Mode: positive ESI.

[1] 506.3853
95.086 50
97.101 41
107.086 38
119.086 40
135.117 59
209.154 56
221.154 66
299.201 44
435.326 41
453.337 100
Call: Tentative composition C30H52NO5+. This scan alone may not settle the call. Confidence 0.71. It comes off at 286 s.
Peak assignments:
- m/z 95.086 C7H11+
- m/z 97.101 C7H13+
- m/z 107.086 C8H11+
- m/z 119.086 C9H11+
- m/z 135.117 C10H15+
- m/z 209.154 C13H21O2+
- m/z 221.154 C14H21O2+
- m/z 435.326 C30H43O2+
- m/z 453.337 C30H45O3+

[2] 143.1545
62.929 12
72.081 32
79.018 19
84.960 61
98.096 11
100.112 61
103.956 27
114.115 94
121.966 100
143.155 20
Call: Likely formula C8H18N2 ([M+H]+, ion C8H19N2+). Some main peaks are unassigned, so the spectrum may be mixed. It comes off at 287 s.

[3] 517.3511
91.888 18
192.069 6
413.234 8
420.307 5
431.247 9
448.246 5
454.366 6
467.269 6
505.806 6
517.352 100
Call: Tentative composition C29H50NaO6+. Another ion of the same compound would help confirm this. It comes off at 281 s.

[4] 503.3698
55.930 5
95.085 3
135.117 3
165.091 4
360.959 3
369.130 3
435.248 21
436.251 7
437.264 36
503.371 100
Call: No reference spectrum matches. Formula: undetermined. Low-mass fragments fit 135.117 C10H15+, 95.085 C7H11+. It comes off at 280 s.

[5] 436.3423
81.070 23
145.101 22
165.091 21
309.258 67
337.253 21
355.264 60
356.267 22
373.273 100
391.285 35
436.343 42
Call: Likely formula C26H42O4 ([M+NH4]+, ion C26H46NO4+). Confidence 0.87. It comes off at 279 s.
Peak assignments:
- m/z 81.070 C6H9+
- m/z 145.101 C11H13+
- m/z 165.091 C10H13O2+
- m/z 309.258 C23H33+
- m/z 337.253 C24H33O+
- m/z 355.264 C24H35O2+
- m/z 373.273 C24H37O3+
- m/z 391.285 C24H39O4+
- m/z 436.343 precursor
Ranked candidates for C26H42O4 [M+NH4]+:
- CCOC(=O)CCC(C)C1CCC2C3CCC4CC(O)CCC4(C)C3CC(=O)C12C (in silico) 0.13
- COC(=O)CCC(C)C1CCC2C3CCC4CC(OC)CCC4(C)C3CC(=O)C12C 0.06
- other 0.81

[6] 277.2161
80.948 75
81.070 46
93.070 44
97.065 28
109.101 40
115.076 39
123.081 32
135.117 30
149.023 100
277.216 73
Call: Composition C18H29O2+; not identified further. Confidence 0.92. It comes off at 285 s.
Peak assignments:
- m/z 81.070 C6H9+
- m/z 93.070 C7H9+
- m/z 97.065 C6H9O+
- m/z 109.101 C8H13+
- m/z 115.076 C6H11O2+
- m/z 123.081 C8H11O+
- m/z 135.117 C10H15+
- m/z 277.216 precursor

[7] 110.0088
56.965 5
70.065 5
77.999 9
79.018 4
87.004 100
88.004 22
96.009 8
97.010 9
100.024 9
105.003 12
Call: Likely magnesium adduct ion: MgC3H4NO2+. Confidence 0.94. It comes off at 286 s.

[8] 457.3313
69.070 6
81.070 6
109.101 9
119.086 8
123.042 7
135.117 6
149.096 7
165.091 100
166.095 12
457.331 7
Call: Tentative composition C27H46NaO4+. Confidence 0.71. It comes off at 285 s.
Peak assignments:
- m/z 69.070 C5H9+
- m/z 81.070 C6H9+
- m/z 109.101 C8H13+
- m/z 119.086 C9H11+
- m/z 123.042 C5H8NaO2+
- m/z 135.117 C10H15+
- m/z 149.096 C10H13O+
- m/z 165.091 C10H13O2+
- m/z 457.331 precursor
Ranked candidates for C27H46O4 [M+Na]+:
- Cc1c(C)c2c(c(C)c1O)CCC(C)(CCCC(C)CCCC(C)(O)CCC(C)O)O2 (in silico) 0.14
- Cc1cc(O)cc2c1OC(C)(CCCC(C)CCCC(C)CCCC(CO)CO)CC2 0.07
- other 0.79
